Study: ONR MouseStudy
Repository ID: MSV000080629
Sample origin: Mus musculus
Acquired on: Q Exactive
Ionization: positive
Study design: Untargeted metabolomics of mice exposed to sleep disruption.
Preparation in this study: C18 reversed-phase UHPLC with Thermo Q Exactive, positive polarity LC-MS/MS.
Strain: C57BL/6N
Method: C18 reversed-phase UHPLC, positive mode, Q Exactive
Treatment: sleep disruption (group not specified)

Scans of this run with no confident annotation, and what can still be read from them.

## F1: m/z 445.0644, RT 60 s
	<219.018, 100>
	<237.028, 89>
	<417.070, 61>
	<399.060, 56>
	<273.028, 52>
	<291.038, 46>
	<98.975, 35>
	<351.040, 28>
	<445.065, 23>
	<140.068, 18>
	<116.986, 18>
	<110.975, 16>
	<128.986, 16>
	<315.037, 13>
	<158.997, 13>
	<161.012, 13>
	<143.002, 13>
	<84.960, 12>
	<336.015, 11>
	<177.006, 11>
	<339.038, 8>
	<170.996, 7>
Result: Reads as metal adduct ion. Estimated probability 0.63.

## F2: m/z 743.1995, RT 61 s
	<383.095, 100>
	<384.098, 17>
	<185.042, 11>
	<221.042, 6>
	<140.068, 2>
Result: Ion formula probably C30H40NaO20+. Estimated probability 0.90.
Assigned peaks: 185.042 = C6H10NaO5+ | 221.042 = C9H10NaO5+ | 383.095 = C15H20NaO10+

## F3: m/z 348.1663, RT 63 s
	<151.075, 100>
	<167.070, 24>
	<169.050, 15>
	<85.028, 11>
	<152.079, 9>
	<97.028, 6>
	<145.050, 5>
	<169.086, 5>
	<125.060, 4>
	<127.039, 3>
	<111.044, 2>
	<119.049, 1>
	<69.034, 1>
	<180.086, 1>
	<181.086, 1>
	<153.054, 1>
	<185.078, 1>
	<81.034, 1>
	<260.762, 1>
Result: [M+NH4]+ of C15H22O8; probably COc1cc(CCO)ccc1OC1OC(CO)C(O)C(O)C1O or a near isomer. Class: Organooxygen compounds. Estimated probability 0.78.
Assigned peaks: 85.028 = C4H5O2+ | 97.028 = C5H5O2+ | 125.060 = C7H9O2+ | 145.050 = C6H9O4+ | 151.075 = C9H11O2+ | 167.070 = C9H11O3+ | 169.050 = C8H9O4+ | 169.086 = C9H13O3+
Structure candidates for C15H22O8 [M+NH4]+, most likely first: COc1cc(CCO)ccc1OC1OC(CO)C(O)C(O)C1O (0.12) | COc1cc(CCOC2OC(CO)C(O)C(O)C2O)ccc1O (0.08) | COc1ccc(CCO)cc1OC1OC(CO)C(O)C(O)C1O (in silico) (0.03) | other (0.77)

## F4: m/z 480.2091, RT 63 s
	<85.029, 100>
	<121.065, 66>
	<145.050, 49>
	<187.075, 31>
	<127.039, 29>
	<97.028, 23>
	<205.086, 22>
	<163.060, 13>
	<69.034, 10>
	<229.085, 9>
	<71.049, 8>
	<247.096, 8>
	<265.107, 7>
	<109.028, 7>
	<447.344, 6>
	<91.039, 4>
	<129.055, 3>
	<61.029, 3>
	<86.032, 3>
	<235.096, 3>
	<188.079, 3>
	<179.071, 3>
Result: [M+NH4]+ of C20H30O12; a weak lead is OCC1OC(OCCc2ccc(OC3OC(CO)C(O)C(O)C3O)cc2)C(O)C(O)C1O or something close to it. Estimated probability 0.50.
Assigned peaks: 69.034 = C4H5O+ | 71.049 = C4H7O+ | 85.029 = C4H5O2+ | 97.028 = C5H5O2+ | 109.028 = C6H5O2+ | 121.065 = C8H9O+ | 127.039 = C6H7O3+ | 145.050 = C6H9O4+ | 163.060 = C6H11O5+ | 187.075 = C12H11O2+ | 205.086 = C12H13O3+ | 229.085 = C14H13O3+ | 247.096 = C14H15O4+

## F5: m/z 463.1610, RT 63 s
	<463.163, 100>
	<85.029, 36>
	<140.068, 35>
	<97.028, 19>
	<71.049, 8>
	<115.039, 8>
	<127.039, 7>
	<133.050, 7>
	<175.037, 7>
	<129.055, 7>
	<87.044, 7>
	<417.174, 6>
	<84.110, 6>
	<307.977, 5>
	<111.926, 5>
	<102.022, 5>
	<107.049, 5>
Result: By mass alone: 115.039 C5H7O3+, 87.044 C4H7O2+, 85.029 C4H5O2+. Formula: undetermined. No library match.

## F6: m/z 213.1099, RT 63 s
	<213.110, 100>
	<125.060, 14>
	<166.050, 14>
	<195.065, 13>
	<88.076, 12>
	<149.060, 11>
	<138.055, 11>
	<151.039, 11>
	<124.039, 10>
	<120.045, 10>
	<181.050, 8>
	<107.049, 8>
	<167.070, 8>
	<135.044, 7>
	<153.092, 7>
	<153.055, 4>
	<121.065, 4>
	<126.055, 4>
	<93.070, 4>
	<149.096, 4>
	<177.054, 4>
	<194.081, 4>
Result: Ion formula probably C9H18NaO4+. The call may need more than this one scan.

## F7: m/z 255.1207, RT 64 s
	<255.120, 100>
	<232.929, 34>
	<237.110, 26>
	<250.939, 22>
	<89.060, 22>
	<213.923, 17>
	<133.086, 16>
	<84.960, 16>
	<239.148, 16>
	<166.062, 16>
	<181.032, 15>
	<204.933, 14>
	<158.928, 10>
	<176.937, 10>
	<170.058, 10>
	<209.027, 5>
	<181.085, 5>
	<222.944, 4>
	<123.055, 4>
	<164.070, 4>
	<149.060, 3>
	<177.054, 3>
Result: Reads as inorganic or metal-containing ion. This scan alone may not settle the call. Estimated probability 0.75.

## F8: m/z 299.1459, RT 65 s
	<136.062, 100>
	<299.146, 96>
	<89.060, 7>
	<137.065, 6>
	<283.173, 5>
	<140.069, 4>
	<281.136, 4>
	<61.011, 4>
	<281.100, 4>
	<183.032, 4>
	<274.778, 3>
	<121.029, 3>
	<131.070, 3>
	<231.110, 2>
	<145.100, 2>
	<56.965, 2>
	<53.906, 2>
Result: By mass alone: 89.060 C4H9O2+. Formula: undetermined. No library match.
